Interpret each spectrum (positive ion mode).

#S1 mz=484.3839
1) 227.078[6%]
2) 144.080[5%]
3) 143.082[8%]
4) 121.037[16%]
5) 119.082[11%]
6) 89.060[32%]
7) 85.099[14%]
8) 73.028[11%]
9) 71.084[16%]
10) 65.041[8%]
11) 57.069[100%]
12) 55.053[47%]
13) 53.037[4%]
C24H54NO8+; most likely C24H50O8 as [M+NH4]+. No structure assigned. Likely class: Organooxygen compounds. RT = 140 s.
Peak assignments: m/z 53.037 C4H5+; m/z 55.053 C4H7+; m/z 57.069 C4H9+; m/z 71.084 C5H11+; m/z 73.028 C3H5O2+; m/z 89.060 C4H9O2+
Structure candidates for C24H50O8 [M+NH4]+, most likely first: CCCCCCCCCCOCCOCCOCCOCCOCCOCCOCCO: 0.50; CC(C)CCCCCCCOCCOCCOCCOCCOCCOCCOCCO: 0.05; CCCCCCCCOCCOCCOCCOCCOCCOCCOCCOCC: 0.04; none of these: 0.41

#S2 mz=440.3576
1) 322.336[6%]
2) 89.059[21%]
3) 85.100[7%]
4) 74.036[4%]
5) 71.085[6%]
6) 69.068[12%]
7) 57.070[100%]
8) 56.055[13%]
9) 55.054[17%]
C22H50NO7+; most likely C22H46O7 as [M+NH4]+. No structure assigned. Likely class: Organooxygen compounds. RT = 141 s.
Peak assignments: m/z 55.054 C4H7+; m/z 57.070 C4H9+; m/z 71.085 C5H11+; m/z 85.100 C6H13+; m/z 89.059 C4H9O2+
Structure candidates for C22H46O7 [M+NH4]+, most likely first: CCCCCCCCCCOCCOCCOCCOCCOCCOCCO: 0.50; none of these: 0.50

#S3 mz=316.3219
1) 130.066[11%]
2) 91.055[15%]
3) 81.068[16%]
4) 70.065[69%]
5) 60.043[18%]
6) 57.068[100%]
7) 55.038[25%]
Composition C19H42NO2+; not identified further. A better scan would help confirm this. Much of the strong signal is not assigned to this ion. RT = 141 s

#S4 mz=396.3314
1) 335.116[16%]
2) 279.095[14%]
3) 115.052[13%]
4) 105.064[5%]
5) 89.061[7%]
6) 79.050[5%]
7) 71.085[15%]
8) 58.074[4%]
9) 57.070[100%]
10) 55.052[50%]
C20H46NO6+; most likely C20H42O6 as [M+NH4]+. No structure assigned. Likely class: Organooxygen compounds. A better scan would help confirm this. RT = 141 s.
Peak assignments: m/z 57.070 C4H9+; m/z 71.085 C5H11+; m/z 89.061 C4H9O2+
Structure candidates for C20H42O6 [M+NH4]+, most likely first: 2-[2-[2-[2-(2-decoxyethoxy)ethoxy]ethoxy]ethoxy]ethanol, CCCCCCCCCCOCCOCCOCCOCCOCCO: 0.27; CCCCCCC(C)CCOCCOCCOCCOCCOCCO: 0.04; none of these: 0.69

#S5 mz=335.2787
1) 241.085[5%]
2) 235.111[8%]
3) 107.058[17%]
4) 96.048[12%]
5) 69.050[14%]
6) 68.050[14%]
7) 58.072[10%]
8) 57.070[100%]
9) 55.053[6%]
C18H39O5+; most likely C18H38O5 as [M+H]+. No structure assigned. Likely class: Organooxygen compounds. A better scan would help confirm this. RT = 142 s.
Peak assignments: m/z 55.053 C4H7+; m/z 57.070 C4H9+
Structure candidates for C18H38O5 [M+H]+, most likely first: 2-[2-[2-(2-decoxyethoxy)ethoxy]ethoxy]ethanol, CCCCCCCCCCOCCOCCOCCOCCO: 0.42; 2-[2-[2-[2-(3-methylnonoxy)ethoxy]ethoxy]ethoxy]ethanol, CCCCCCC(C)CCOCCOCCOCCOCCO: 0.05; none of these: 0.53

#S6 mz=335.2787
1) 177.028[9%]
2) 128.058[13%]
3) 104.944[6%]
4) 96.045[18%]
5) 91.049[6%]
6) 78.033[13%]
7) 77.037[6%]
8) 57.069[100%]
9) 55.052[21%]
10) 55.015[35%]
Composition C18H39O5+; not identified further. A better scan would help confirm this. Much of the strong signal is not assigned to this ion. RT = 142 s

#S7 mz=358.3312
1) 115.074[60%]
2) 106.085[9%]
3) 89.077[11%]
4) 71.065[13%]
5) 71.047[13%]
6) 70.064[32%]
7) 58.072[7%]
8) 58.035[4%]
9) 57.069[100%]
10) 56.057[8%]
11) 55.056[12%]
Tentative composition C21H44NO3+. RT = 142 s.
Peak assignments: m/z 55.056 C4H7+; m/z 57.069 C4H9+; m/z 70.064 C4H8N+; m/z 106.085 C4H12NO2+; m/z 115.074 C6H11O2+

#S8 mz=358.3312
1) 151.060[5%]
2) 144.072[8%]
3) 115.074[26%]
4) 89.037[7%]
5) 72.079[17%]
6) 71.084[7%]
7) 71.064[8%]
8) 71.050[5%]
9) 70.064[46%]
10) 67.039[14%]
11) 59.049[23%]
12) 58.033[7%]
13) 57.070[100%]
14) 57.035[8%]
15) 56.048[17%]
Tentative composition C21H44NO3+. RT = 143 s.
Peak assignments: m/z 56.048 C3H6N+; m/z 57.035 C3H5O+; m/z 57.070 C4H9+; m/z 59.049 C3H7O+; m/z 70.064 C4H8N+; m/z 71.050 C4H7O+; m/z 71.084 C5H11+; m/z 89.037 C7H5+; m/z 115.074 C6H11O2+

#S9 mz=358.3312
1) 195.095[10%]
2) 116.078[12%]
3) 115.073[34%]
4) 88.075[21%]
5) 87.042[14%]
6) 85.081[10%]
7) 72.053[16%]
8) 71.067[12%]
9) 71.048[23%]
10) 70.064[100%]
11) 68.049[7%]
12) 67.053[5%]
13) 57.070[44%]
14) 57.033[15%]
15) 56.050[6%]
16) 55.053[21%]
C21H44NO3+; most likely C21H43NO3 as [M+H]+. No structure assigned. RT = 143 s.
Peak assignments: m/z 55.053 C4H7+; m/z 56.050 C3H6N+; m/z 57.033 C3H5O+; m/z 57.070 C4H9+; m/z 67.053 C5H7+; m/z 68.049 C4H6N+; m/z 70.064 C4H8N+; m/z 71.048 C4H7O+; m/z 87.042 C4H7O2+; m/z 88.075 C4H10NO+

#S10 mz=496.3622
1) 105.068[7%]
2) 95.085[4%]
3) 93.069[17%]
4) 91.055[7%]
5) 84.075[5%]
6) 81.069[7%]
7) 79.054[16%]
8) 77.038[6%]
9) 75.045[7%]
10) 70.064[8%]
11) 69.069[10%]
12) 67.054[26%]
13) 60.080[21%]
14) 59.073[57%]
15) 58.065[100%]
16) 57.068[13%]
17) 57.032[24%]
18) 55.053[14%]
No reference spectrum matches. Formula candidates: C28H50NO6+ 0.62. If C28H50NO6+: main product ions: 105.068 C8H9+, 95.085 C7H11+, 93.069 C7H9+, 91.055 C7H7+, 81.069 C6H9+, 79.054 C6H7+, 77.038 C6H5+, 75.045 C3H7O2+, 70.064 C4H8N+, 69.069 C5H9+, 67.054 C5H7+, 60.080 C3H10N+, 58.065 C3H8N+, 57.068 C4H9+, 57.032 C3H5O+, 55.053 C4H7+. RT = 144 s

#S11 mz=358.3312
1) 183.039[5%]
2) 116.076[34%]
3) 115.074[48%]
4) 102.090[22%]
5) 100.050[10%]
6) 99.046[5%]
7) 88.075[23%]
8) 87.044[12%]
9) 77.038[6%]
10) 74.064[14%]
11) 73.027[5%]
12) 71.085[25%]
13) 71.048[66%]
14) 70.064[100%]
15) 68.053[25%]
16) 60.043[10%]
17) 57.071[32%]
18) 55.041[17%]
Tentative composition C21H44NO3+. RT = 145 s.
Peak assignments: m/z 57.071 C4H9+; m/z 60.043 C2H6NO+; m/z 70.064 C4H8N+; m/z 71.048 C4H7O+; m/z 71.085 C5H11+; m/z 73.027 C3H5O2+; m/z 77.038 C6H5+; m/z 87.044 C4H7O2+; m/z 88.075 C4H10NO+; m/z 102.090 C5H12NO+; m/z 115.074 C6H11O2+

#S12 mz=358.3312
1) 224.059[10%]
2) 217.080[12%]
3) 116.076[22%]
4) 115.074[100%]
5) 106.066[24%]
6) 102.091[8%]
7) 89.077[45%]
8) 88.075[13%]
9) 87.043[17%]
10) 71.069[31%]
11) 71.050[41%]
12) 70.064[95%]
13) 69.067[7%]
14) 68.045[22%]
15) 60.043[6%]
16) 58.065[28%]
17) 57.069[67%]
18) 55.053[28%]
Tentative composition C21H44NO3+. RT = 146 s.
Peak assignments: m/z 55.053 C4H7+; m/z 57.069 C4H9+; m/z 58.065 C3H8N+; m/z 70.064 C4H8N+; m/z 71.050 C4H7O+; m/z 87.043 C4H7O2+; m/z 88.075 C4H10NO+; m/z 102.091 C5H12NO+; m/z 106.066 C7H8N+; m/z 115.074 C6H11O2+

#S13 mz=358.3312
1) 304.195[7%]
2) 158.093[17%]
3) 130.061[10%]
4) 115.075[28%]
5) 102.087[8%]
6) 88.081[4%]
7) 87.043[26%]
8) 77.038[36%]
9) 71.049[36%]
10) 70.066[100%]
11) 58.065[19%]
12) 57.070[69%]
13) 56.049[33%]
Tentative composition C21H44NO3+. A better scan would help confirm this. RT = 146 s.
Peak assignments: m/z 56.049 C3H6N+; m/z 57.070 C4H9+; m/z 58.065 C3H8N+; m/z 70.066 C4H8N+; m/z 71.049 C4H7O+; m/z 77.038 C6H5+; m/z 87.043 C4H7O2+; m/z 115.075 C6H11O2+

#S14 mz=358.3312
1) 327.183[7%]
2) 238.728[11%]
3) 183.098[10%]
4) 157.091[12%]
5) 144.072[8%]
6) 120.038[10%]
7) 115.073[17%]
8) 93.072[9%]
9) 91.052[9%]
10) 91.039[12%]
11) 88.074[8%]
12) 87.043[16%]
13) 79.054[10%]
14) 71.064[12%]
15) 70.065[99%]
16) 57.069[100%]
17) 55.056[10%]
C21H44NO3+; most likely C21H43NO3 as [M+H]+. No structure assigned. RT = 147 s.
Peak assignments: m/z 57.069 C4H9+; m/z 70.065 C4H8N+; m/z 79.054 C6H7+; m/z 87.043 C4H7O2+; m/z 88.074 C4H10NO+; m/z 91.039 C3H7O3+; m/z 115.073 C6H11O2+

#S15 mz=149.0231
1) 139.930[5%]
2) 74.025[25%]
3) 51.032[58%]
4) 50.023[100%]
Tentative composition C8H5O3+. Much of the strong signal is not assigned to this ion. RT = 149 s

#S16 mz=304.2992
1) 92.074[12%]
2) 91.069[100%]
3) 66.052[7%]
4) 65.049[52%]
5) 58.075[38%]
Composition C21H38N+; not identified further. Much of the strong signal is not assigned to this ion. RT = 149 s

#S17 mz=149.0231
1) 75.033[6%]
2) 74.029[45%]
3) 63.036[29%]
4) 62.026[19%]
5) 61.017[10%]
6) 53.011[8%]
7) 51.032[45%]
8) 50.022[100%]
Tentative composition C8H5O3+. Much of the strong signal is not assigned to this ion. RT = 149 s

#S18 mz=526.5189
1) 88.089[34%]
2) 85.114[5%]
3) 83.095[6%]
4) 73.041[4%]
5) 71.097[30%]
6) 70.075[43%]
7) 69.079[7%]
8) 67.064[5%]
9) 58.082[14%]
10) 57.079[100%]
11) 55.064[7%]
Composition C33H68NO3+; not identified further. A better scan would help confirm this. Much of the strong signal is not assigned to this ion. RT = 151 s

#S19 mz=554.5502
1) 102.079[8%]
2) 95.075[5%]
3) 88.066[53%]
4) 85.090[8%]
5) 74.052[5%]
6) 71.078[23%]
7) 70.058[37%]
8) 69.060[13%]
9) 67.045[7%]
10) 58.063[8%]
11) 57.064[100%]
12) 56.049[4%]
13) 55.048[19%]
Tentative composition C35H72NO3+. A better scan would help confirm this. Much of the strong signal is not assigned to this ion. RT = 153 s

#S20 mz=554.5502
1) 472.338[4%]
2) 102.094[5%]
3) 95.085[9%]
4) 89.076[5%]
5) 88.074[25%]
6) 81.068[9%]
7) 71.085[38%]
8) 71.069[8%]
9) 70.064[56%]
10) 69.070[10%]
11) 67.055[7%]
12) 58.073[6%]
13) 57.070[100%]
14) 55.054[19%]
Tentative composition C35H72NO3+. RT = 153 s.
Peak assignments: m/z 55.054 C4H7+; m/z 57.070 C4H9+; m/z 67.055 C5H7+; m/z 69.070 C5H9+; m/z 71.085 C5H11+; m/z 81.068 C6H9+; m/z 95.085 C7H11+

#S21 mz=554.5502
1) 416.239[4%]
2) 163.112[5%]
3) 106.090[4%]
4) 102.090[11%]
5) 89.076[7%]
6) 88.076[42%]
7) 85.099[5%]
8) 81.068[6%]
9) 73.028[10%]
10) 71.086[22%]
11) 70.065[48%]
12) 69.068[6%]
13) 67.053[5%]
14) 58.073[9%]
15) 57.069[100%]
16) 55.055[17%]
Tentative composition C35H72NO3+. RT = 155 s.
Peak assignments: m/z 55.055 C4H7+; m/z 57.069 C4H9+; m/z 67.053 C5H7+; m/z 71.086 C5H11+; m/z 73.028 C3H5O2+; m/z 163.112 C11H15O+

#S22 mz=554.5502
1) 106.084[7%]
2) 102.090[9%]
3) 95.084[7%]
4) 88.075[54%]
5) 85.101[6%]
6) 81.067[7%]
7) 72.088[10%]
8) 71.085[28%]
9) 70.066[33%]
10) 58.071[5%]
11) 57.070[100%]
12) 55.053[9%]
Tentative composition C35H72NO3+. RT = 155 s.
Peak assignments: m/z 55.053 C4H7+; m/z 57.070 C4H9+; m/z 71.085 C5H11+; m/z 85.101 C6H13+

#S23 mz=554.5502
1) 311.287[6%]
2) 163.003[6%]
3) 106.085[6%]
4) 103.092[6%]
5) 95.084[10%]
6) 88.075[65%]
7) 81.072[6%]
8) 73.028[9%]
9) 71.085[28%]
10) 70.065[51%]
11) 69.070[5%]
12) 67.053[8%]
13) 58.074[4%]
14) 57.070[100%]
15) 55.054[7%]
Tentative composition C35H72NO3+. RT = 156 s.
Peak assignments: m/z 55.054 C4H7+; m/z 57.070 C4H9+; m/z 67.053 C5H7+; m/z 69.070 C5H9+; m/z 71.085 C5H11+; m/z 73.028 C3H5O2+; m/z 95.084 C7H11+

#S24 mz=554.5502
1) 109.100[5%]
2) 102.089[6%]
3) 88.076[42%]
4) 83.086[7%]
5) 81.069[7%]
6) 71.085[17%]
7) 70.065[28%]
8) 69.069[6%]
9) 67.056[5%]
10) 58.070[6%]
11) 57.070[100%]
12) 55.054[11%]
Tentative composition C35H72NO3+. RT = 157 s.
Peak assignments: m/z 55.054 C4H7+; m/z 57.070 C4H9+; m/z 69.069 C5H9+; m/z 71.085 C5H11+; m/z 81.069 C6H9+; m/z 83.086 C6H11+; m/z 109.100 C8H13+

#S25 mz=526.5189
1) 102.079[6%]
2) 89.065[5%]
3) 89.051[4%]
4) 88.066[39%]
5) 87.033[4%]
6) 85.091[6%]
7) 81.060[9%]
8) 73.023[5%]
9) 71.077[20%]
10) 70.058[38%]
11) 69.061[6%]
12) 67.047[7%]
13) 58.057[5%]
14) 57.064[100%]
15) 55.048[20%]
Composition C33H68NO3+; not identified further. A better scan would help confirm this. Much of the strong signal is not assigned to this ion. RT = 159 s

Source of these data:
Species: Antarctic bacteria
Instrument: Agilent QTOF
Medium: IMA
Data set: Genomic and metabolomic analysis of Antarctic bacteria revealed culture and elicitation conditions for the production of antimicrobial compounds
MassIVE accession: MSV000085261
